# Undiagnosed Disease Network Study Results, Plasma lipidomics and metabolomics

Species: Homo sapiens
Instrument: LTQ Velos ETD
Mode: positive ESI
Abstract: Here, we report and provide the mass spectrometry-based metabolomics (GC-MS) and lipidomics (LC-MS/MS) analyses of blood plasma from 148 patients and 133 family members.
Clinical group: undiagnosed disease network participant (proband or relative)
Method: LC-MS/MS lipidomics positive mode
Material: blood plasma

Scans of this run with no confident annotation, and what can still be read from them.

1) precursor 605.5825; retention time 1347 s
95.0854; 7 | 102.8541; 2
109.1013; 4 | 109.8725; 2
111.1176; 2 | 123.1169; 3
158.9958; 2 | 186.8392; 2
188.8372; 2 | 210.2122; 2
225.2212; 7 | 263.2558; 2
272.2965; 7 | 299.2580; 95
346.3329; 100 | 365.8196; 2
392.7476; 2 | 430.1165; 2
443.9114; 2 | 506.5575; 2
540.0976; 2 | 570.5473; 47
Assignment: Mass differences fit H2O + NH3 to 570.5473. Low-mass fragments fit 95.0854 C7H11+.

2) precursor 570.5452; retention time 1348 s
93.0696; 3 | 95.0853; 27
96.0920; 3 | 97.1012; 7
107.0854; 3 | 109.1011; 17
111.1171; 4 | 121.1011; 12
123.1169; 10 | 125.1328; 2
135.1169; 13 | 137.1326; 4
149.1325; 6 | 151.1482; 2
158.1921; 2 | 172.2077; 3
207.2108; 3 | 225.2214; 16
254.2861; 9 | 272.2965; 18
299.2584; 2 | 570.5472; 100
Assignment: Low-mass fragments fit 135.1169 C10H15+, 123.1169 C9H15+, 121.1011 C9H13+, 109.1011 C8H13+, 95.0853 C7H11+.

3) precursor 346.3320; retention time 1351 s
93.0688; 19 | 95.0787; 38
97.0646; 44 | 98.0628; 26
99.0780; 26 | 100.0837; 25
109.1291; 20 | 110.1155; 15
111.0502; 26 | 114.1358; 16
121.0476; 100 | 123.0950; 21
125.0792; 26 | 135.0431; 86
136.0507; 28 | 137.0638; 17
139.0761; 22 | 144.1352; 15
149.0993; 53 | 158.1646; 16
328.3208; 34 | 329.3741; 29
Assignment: Low-mass fragments fit 97.0646 C6H9O+.

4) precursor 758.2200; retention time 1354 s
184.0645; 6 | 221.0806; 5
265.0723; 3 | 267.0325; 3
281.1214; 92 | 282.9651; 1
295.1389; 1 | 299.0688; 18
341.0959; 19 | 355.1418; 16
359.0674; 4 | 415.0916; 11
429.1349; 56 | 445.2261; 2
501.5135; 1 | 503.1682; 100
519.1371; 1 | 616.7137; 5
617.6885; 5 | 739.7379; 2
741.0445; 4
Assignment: Likely siloxane background ion. This scan alone may not settle the call.

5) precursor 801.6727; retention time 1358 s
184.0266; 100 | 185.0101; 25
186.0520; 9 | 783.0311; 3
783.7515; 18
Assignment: Ion formula probably C46H92N2O6P+. What was isolated is the M+2 isotope of that ion.

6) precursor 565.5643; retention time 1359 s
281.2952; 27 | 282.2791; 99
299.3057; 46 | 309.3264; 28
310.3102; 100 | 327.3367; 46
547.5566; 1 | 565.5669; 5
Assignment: Assigned ions: 310.3102 C20H40NO+, 299.3057 C18H39N2O+, 282.2791 C18H36NO+. Likely N-[2-(hexadecanoylamino)ethyl]octadecanamide, CCCCCCCCCCCCCCCCCC(=O)NCCNC(=O)CCCCCCCCCCCCCCC or a close isomer (C36H72N2O2, [M+H]+). Likely class: Fatty Acyls.
Chance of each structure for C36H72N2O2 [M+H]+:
  N-[2-(hexadecanoylamino)ethyl]octadecanamide, CCCCCCCCCCCCCCCCCC(=O)NCCNC(=O)CCCCCCCCCCCCCCC, p=73%
  other, p=27%

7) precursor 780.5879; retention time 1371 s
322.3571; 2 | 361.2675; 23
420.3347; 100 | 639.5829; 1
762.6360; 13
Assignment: Ion formula probably C45H83NO7P+. This scan alone may not settle the call.

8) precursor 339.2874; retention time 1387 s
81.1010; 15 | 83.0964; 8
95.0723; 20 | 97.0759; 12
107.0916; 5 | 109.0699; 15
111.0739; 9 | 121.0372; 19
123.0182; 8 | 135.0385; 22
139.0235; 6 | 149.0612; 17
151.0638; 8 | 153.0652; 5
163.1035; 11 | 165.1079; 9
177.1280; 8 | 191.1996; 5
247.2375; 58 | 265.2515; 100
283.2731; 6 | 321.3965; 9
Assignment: Composition C21H39O3+; not identified further. This scan alone may not settle the call. Much of the strong signal is not assigned to this ion.

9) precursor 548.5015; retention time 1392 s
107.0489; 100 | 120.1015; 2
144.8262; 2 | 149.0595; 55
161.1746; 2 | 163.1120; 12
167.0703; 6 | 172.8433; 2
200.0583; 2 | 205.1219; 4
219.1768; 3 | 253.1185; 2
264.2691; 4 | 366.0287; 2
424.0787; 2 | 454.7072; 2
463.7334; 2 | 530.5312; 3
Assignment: Fragments: 167.0703 C9H11O3+, 163.1120 C11H15O+, 149.0595 C9H9O2+, 107.0489 C7H7O+. Likely Irganox 1076, CCCCCCCCCCCCCCCCCCOC(=O)CCc1cc(C(C)(C)C)c(O)c(C(C)(C)C)c1 or a close isomer (C35H62O3, [M+NH4]+).
Chance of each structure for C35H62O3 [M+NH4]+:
  Irganox 1076, CCCCCCCCCCCCCCCCCCOC(=O)CCc1cc(C(C)(C)C)c(O)c(C(C)(C)C)c1, p=80%
  other, p=20%

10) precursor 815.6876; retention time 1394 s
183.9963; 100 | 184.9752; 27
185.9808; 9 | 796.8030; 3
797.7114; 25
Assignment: Ion formula probably C47H94N2O6P+. What was isolated is the M+2 isotope of that ion.

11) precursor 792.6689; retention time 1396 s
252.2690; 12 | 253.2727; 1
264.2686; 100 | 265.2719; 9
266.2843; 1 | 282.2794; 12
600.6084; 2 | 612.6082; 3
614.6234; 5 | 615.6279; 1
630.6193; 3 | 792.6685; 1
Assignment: Fragment formulas: 282.2794 C18H36NO+, 264.2686 C18H34N+. Probably HexCer 42:2;O2, C48H91NO8, as [M+H-H2O]+.

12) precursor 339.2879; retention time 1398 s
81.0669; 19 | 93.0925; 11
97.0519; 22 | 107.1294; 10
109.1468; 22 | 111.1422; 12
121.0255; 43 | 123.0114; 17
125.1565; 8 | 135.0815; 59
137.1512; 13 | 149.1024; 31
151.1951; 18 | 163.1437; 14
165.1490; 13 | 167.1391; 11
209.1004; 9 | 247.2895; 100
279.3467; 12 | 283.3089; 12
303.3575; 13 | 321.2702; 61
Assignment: Composition C21H39O3+; not identified further. This scan alone may not settle the call. Much of the strong signal is not assigned to this ion.

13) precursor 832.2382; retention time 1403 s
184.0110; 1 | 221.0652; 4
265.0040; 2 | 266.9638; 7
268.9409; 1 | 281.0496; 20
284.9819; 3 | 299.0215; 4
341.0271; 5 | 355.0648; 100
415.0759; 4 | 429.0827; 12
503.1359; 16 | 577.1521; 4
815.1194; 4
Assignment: Likely siloxane background ion. This scan alone may not settle the call.

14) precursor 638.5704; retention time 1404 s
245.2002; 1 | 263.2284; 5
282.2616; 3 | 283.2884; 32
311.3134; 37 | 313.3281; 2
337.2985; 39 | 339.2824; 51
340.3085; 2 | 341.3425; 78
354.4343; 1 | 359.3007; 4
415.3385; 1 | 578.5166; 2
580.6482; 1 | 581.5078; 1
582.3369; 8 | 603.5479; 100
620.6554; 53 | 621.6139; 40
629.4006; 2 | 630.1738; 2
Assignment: Ion formula probably C39H76NO5+. Much of the strong signal is not assigned to this ion.

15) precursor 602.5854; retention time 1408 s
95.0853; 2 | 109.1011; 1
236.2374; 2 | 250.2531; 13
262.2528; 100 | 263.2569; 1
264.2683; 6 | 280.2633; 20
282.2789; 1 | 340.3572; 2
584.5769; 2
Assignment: Fragments: 280.2633 C18H34NO+, 264.2683 C18H34N+, 262.2528 C18H32N+, 250.2531 C17H32N+. Tentatively the lipid Cer 40:2;O2 (C40H77NO3, [M+H-H2O]+).

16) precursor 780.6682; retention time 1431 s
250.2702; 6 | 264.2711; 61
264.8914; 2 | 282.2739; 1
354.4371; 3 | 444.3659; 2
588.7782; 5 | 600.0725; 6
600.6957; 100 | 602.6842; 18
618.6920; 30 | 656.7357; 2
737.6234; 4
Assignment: Composition C47H90NO7+; not identified further. This scan alone may not settle the call.

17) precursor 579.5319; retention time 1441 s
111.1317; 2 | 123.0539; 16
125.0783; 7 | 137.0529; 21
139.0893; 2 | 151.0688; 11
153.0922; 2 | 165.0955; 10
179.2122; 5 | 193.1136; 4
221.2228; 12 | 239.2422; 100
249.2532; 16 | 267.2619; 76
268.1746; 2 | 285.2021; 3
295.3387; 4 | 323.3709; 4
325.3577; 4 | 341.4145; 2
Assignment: Composition C37H71O4+; not identified further. This scan alone may not settle the call.

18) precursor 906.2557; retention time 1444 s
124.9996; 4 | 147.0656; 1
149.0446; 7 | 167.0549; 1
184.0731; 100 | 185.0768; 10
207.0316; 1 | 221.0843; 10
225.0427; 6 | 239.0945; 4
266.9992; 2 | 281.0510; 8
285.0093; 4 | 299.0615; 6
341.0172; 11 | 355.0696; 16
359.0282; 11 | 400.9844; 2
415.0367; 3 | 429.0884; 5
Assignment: Likely siloxane background ion.

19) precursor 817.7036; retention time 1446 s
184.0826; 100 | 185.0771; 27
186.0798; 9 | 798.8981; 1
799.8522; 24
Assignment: Ion formula probably C47H96N2O6P+. What was isolated is the M+2 isotope of that ion.

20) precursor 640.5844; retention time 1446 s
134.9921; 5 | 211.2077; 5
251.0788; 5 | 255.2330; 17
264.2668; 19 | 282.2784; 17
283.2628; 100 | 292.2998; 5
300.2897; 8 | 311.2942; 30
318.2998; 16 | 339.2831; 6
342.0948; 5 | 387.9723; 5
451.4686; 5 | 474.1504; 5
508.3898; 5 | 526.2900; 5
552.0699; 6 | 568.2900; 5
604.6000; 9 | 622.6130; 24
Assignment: C39H78NO5+; most likely C39H74O5 as [M+NH4]+. No structure assigned. Likely class: Glycerolipids. This scan alone may not settle the call.

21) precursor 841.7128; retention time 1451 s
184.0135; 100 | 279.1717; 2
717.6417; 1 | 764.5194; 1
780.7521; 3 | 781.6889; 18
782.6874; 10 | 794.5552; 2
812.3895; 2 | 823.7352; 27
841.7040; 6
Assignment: Probably SM 44:2;O2, C49H97N2O6P, as [M+H]+. This scan alone may not settle the call.

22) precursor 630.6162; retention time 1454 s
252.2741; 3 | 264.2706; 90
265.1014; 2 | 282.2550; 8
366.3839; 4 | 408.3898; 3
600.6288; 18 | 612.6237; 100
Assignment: Composition C42H80NO2+; not identified further. This scan alone may not settle the call. Much of the strong signal is not assigned to this ion.
